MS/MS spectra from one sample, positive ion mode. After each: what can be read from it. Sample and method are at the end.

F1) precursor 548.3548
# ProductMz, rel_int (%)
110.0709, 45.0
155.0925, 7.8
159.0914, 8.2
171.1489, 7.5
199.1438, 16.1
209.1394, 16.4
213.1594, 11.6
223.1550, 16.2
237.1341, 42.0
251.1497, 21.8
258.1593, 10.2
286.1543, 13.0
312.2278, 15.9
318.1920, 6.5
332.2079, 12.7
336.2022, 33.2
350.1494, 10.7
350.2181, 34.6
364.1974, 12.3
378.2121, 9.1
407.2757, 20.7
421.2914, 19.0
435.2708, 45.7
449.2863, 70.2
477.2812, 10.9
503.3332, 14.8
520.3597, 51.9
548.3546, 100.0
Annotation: C27H46N7O5+; most likely C27H45N7O5 as [M+H]+. No structure assigned. Class: Carboxylic acids and derivatives. It comes off at 211 s.
Fragment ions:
- 548.3546 = C27H46N7O5+ precursor
- 520.3597 = C26H46N7O4+
- 503.3332 = C26H43N6O4+
- 477.2812 = C23H37N6O5+
- 449.2863 = C22H37N6O4+
- 435.2708 = C21H35N6O4+
- 421.2914 = C21H37N6O3+
- 407.2757 = C20H35N6O3+
- 378.2121 = C18H28N5O4+
- 364.1974 = C17H26N5O4+
- 350.2181 = C17H28N5O3+
- 336.2022 = C16H26N5O3+
- 332.2079 = C17H26N5O2+
- 318.1920 = C16H24N5O2+
- 312.2278 = C16H30N3O3+
- 286.1543 = C16H20N3O2+
- 258.1593 = C15H20N3O+
- 251.1497 = C12H19N4O2+
- 237.1341 = C11H17N4O2+
- 223.1550 = C11H19N4O+
- 213.1594 = C11H21N2O2+
- 209.1394 = C10H17N4O+
- 199.1438 = C10H19N2O2+
- 171.1489 = C9H19N2O+
- 159.0914 = C10H11N2+
- 155.0925 = C6H11N4O+
- 110.0709 = C5H8N3+

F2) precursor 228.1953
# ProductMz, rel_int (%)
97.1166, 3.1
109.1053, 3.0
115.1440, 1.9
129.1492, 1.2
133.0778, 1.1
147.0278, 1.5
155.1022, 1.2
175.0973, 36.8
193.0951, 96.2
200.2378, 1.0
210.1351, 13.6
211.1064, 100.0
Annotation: Ion formula probably C13H26NO2+. This scan alone may not settle the call. Much of the strong signal is not assigned to this ion. It comes off at 213 s.

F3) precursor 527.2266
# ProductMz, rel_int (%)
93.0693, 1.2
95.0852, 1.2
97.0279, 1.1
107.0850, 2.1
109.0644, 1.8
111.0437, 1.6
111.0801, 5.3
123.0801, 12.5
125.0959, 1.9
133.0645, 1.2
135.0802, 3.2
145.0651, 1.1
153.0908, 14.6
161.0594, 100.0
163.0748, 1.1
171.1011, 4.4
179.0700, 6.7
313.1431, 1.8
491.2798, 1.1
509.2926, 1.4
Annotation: Formula candidates: C29H35O9+, score 0.60. If C29H35O9+: fragment formulas: 179.0700 C10H11O3+, 171.1011 C9H15O3+, 161.0594 C10H9O2+, 153.0908 C9H13O2+, 123.0801 C8H11O+, 111.0801 C7H11O+. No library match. It comes off at 214 s.

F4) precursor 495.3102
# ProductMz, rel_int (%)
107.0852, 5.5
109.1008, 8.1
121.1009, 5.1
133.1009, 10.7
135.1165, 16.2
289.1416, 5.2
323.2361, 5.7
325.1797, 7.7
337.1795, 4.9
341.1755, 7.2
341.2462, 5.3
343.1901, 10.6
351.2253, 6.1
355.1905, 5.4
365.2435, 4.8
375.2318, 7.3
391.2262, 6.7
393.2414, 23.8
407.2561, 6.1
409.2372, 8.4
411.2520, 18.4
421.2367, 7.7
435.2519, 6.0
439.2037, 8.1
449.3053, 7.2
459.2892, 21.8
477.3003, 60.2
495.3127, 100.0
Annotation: Precursor loses H2O to 477.3003, 2 H2O to 459.2892, CH2O2 to 449.3053. Formula candidates: C31H43O5+, score 0.87. If C31H43O5+: fragments: 477.3003 C31H41O4+, 459.2892 C31H39O3+, 449.3053 C30H41O3+, 435.2519 C28H35O4+, 421.2367 C27H33O4+, 411.2520 C26H35O4+, 409.2372 C26H33O4+, 407.2561 C27H35O3+, 393.2414 C26H33O3+, 391.2262 C26H31O3+, 375.2318 C26H31O2+, 355.1905 C22H27O4+, 343.1901 C21H27O4+, 341.2462 C23H33O2+, 337.1795 C22H25O3+, 325.1797 C21H25O3+, 323.2361 C23H31O+, 289.1416 C17H21O4+, 135.1165 C10H15+, 133.1009 C10H13+, 121.1009 C9H13+, 109.1008 C8H13+, 107.0852 C8H11+. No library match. It comes off at 217 s.

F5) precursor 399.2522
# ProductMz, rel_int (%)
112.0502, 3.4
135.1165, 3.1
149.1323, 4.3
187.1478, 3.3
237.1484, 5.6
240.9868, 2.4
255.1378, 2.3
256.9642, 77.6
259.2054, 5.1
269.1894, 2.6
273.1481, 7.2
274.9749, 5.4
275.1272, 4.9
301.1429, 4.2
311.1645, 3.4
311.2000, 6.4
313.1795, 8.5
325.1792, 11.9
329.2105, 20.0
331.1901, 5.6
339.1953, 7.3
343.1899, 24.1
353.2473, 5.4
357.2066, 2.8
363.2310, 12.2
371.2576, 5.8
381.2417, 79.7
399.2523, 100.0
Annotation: C25H35O4+; most likely C25H34O4 as [M+H]+. No structure assigned. It comes off at 217 s.
Candidates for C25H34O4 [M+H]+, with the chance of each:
- C=C(C)C1CC23C(=O)C(C(=O)C(C)C)=C(O)C(CC=C(C)C)(CC2C1(C)C)C3=O, p=0.14
- CC(C)=CCC1(CC=C(C)C)C(=O)C(C(=O)C(C)C)=C(O)C2=C1OC(C)(C)C=C2, p=0.05
- none of these, p=0.81
Fragment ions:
- 399.2523 = C25H35O4+ precursor
- 381.2417 = C25H33O3+
- 371.2576 = C24H35O3+
- 363.2310 = C25H31O2+
- 353.2473 = C24H33O2+
- 343.1899 = C21H27O4+
- 339.1953 = C22H27O3+
- 331.1901 = C20H27O4+
- 329.2105 = C21H29O3+
- 325.1792 = C21H25O3+
- 313.1795 = C20H25O3+
- 311.2000 = C21H27O2+
- 311.1645 = C20H23O3+
- 301.1429 = C18H21O4+
- 275.1272 = C16H19O4+
- 273.1481 = C17H21O3+
- 259.2054 = C18H27O+
- 237.1484 = C14H21O3+
- 187.1478 = C14H19+
- 149.1323 = C11H17+

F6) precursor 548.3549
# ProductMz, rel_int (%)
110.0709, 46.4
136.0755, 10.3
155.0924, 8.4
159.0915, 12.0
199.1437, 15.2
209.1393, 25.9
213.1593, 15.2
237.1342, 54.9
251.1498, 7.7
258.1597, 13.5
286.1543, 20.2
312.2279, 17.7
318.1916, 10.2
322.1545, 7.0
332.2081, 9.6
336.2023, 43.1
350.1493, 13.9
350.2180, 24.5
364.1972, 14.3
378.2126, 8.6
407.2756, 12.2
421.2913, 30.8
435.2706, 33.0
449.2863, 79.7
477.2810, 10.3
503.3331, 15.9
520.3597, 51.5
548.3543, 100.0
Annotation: C27H46N7O5+; most likely C27H45N7O5 as [M+H]+. No structure assigned. Class: Carboxylic acids and derivatives. It comes off at 218 s.
Fragment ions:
- 548.3543 = C27H46N7O5+ precursor
- 520.3597 = C26H46N7O4+
- 503.3331 = C26H43N6O4+
- 477.2810 = C23H37N6O5+
- 449.2863 = C22H37N6O4+
- 435.2706 = C21H35N6O4+
- 421.2913 = C21H37N6O3+
- 407.2756 = C20H35N6O3+
- 378.2126 = C18H28N5O4+
- 364.1972 = C17H26N5O4+
- 350.2180 = C17H28N5O3+
- 336.2023 = C16H26N5O3+
- 332.2081 = C17H26N5O2+
- 318.1916 = C16H24N5O2+
- 312.2279 = C16H30N3O3+
- 286.1543 = C16H20N3O2+
- 258.1597 = C15H20N3O+
- 251.1498 = C12H19N4O2+
- 237.1342 = C11H17N4O2+
- 213.1593 = C11H21N2O2+
- 209.1393 = C10H17N4O+
- 199.1437 = C10H19N2O2+
- 159.0915 = C10H11N2+
- 155.0924 = C6H11N4O+
- 136.0755 = C8H10NO+
- 110.0709 = C5H8N3+

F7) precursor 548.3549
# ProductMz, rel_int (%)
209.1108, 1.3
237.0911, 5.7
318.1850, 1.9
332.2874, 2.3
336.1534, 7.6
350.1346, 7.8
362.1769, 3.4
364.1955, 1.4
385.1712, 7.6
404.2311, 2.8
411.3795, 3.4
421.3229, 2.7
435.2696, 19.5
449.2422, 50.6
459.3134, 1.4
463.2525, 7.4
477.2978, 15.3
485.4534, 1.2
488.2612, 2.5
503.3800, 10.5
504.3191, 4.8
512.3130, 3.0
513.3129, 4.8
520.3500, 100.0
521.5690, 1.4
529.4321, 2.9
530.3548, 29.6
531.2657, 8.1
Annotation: Ion formula probably C27H46N7O5+. This scan alone may not settle the call. It comes off at 219 s.

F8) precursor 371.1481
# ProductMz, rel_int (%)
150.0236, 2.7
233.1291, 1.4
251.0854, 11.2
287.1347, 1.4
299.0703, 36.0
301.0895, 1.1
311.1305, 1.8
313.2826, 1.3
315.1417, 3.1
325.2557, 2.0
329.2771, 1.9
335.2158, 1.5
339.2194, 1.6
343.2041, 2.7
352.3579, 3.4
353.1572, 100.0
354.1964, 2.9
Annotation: The ion is C21H23O6+. This scan alone may not settle the call. Much of the strong signal is not assigned to this ion. It comes off at 219 s.

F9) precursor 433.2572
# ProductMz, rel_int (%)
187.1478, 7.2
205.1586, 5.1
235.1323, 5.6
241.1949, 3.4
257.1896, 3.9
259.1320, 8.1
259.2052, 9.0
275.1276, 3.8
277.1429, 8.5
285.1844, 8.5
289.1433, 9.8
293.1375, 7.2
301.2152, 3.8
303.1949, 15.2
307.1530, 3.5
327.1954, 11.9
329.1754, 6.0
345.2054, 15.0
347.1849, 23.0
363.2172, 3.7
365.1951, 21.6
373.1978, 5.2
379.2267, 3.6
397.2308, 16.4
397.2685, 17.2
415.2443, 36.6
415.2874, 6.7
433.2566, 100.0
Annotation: C25H37O6+; most likely C25H36O6 as [M+H]+. No structure assigned. It comes off at 222 s.
Candidates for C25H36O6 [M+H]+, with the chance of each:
- Colupdox a, CC(C)=CCC12CC(C(C)(C)O)OC1=C(CC1OC1(C)C)C(O)=C(C(=O)C(C)C)C2=O, p=0.10
- none of these, p=0.90
Fragment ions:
- 433.2566 = C25H37O6+ precursor
- 379.2267 = C25H31O3+
- 365.1951 = C20H29O6+
- 347.1849 = C20H27O5+
- 345.2054 = C21H29O4+
- 327.1954 = C21H27O3+
- 307.1530 = C17H23O5+
- 303.1949 = C19H27O3+
- 301.2152 = C20H29O2+
- 293.1375 = C16H21O5+
- 289.1433 = C17H21O4+
- 285.1844 = C19H25O2+
- 277.1429 = C16H21O4+
- 275.1276 = C16H19O4+
- 259.2052 = C18H27O+
- 259.1320 = C16H19O3+
- 257.1896 = C18H25O+
- 241.1949 = C18H25+
- 235.1323 = C14H19O3+
- 205.1586 = C14H21O+
- 187.1478 = C14H19+

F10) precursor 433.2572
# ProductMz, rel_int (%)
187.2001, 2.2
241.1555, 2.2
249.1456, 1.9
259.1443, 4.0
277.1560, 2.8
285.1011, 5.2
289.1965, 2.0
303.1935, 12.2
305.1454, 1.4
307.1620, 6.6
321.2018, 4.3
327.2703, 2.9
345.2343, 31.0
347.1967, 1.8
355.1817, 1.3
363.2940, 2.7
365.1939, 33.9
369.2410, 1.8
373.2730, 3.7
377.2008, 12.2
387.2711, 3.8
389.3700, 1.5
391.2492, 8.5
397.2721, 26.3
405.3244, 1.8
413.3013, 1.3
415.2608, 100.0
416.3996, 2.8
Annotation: Ion formula probably C25H37O6+. This scan alone may not settle the call. Much of the strong signal is not assigned to this ion. It comes off at 223 s.

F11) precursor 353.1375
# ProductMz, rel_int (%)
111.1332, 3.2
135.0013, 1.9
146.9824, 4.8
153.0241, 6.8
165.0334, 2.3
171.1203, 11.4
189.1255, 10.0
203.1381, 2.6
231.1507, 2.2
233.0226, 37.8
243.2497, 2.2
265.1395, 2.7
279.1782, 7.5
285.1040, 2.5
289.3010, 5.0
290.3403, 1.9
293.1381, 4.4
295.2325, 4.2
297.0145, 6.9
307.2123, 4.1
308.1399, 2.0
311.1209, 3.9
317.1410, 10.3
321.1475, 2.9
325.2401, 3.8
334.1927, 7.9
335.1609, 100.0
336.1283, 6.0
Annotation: The ion is C21H21O5+. This scan alone may not settle the call. Much of the strong signal is not assigned to this ion. It comes off at 225 s.

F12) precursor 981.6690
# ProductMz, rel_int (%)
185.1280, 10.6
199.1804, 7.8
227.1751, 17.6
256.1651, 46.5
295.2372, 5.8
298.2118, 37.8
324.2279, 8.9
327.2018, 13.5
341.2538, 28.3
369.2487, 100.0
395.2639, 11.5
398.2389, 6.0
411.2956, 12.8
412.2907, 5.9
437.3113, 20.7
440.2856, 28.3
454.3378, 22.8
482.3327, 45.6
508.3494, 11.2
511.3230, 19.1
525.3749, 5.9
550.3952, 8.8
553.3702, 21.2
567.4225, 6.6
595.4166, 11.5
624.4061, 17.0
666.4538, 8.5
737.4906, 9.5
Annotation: Ion formula probably C48H89N10O11+. It comes off at 228 s.
Fragment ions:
- 341.2538 = C17H33N4O3+
- 324.2279 = C17H30N3O3+
- 298.2118 = C15H28N3O3+
- 295.2372 = C17H31N2O2+
- 256.1651 = C12H22N3O3+
- 227.1751 = C12H23N2O2+
- 199.1804 = C11H23N2O+
- 185.1280 = C9H17N2O2+

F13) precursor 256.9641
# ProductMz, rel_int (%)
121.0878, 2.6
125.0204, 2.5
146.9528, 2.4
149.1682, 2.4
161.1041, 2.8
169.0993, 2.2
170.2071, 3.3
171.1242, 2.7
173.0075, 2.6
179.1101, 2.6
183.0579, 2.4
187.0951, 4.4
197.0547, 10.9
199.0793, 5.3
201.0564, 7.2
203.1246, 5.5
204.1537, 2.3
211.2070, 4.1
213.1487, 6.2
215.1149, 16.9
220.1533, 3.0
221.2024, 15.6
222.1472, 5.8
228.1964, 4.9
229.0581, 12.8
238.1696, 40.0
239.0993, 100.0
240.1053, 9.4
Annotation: Reads as inorganic or metal-containing ion. This scan alone may not settle the call. It comes off at 229 s.

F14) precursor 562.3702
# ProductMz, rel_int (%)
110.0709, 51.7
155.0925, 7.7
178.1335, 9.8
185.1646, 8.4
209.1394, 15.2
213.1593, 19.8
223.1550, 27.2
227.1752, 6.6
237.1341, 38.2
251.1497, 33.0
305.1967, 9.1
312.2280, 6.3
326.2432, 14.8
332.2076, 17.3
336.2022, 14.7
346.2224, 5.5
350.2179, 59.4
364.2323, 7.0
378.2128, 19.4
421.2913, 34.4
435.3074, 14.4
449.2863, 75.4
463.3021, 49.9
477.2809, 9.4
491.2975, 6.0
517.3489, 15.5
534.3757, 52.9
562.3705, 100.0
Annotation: C28H48N7O5+; most likely C28H47N7O5 as [M+H]+. No structure assigned. Class: Carboxylic acids and derivatives. It comes off at 231 s.
Fragment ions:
- 562.3705 = C28H48N7O5+ precursor
- 534.3757 = C27H48N7O4+
- 517.3489 = C27H45N6O4+
- 491.2975 = C24H39N6O5+
- 477.2809 = C23H37N6O5+
- 463.3021 = C23H39N6O4+
- 449.2863 = C22H37N6O4+
- 421.2913 = C21H37N6O3+
- 378.2128 = C18H28N5O4+
- 364.2323 = C18H30N5O3+
- 350.2179 = C17H28N5O3+
- 346.2224 = C18H28N5O2+
- 336.2022 = C16H26N5O3+
- 332.2076 = C17H26N5O2+
- 326.2432 = C17H32N3O3+
- 312.2280 = C16H30N3O3+
- 305.1967 = C16H25N4O2+
- 251.1497 = C12H19N4O2+
- 237.1341 = C11H17N4O2+
- 227.1752 = C12H23N2O2+
- 223.1550 = C11H19N4O+
- 213.1593 = C11H21N2O2+
- 209.1394 = C10H17N4O+
- 185.1646 = C10H21N2O+
- 178.1335 = C10H16N3+
- 155.0925 = C6H11N4O+
- 110.0709 = C5H8N3+

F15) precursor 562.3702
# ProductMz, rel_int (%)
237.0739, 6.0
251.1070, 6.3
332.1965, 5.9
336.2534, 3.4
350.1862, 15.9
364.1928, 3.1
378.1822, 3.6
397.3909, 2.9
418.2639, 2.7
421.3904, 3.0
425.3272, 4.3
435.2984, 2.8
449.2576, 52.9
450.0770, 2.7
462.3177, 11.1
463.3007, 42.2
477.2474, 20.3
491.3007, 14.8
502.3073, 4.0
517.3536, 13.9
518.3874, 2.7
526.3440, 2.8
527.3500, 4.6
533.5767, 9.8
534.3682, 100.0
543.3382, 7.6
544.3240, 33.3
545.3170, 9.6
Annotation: Ion formula probably C28H48N7O5+. This scan alone may not settle the call. It comes off at 231 s.

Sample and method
Source given for the study: soil microbial community
Mass spectrometer: LTQ Orbitrap Velos Pro
Treatment: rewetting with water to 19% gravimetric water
Time: 90 min after wet-up
Material: arid grassland soil
Method: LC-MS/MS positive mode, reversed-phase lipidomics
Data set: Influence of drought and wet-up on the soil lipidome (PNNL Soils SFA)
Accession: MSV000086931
